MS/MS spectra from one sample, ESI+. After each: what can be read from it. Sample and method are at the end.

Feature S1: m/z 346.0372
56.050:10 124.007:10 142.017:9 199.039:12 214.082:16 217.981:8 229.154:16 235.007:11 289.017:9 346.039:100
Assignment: Reads as calcium adduct ion (CaC10H16N3O6S+). Confidence 0.58. RT 120 s. Energy setting: 40.

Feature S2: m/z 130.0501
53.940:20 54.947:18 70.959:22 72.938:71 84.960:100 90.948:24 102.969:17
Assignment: Best ion formula, uncertain: C5H8NO3+. May be an in-source fragment. Much of the strong signal is not assigned to this ion. The spectrum may be mixed. RT 119 s. Energy setting: 40.

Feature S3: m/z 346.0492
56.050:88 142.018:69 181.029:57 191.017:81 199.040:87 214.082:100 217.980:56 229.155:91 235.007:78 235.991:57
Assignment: Small ions: 56.050 C3H6N+. The spectrum may be mixed. RT 121 s. Energy setting: 40.

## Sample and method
Species: Triticum aestivum
MS platform: Thermo Q Exactive HF-X Orbitrap
Strain: Zhengmai 7698
Material: grain
Method: positive polarity, C18
Extract: 80% methanol
Sample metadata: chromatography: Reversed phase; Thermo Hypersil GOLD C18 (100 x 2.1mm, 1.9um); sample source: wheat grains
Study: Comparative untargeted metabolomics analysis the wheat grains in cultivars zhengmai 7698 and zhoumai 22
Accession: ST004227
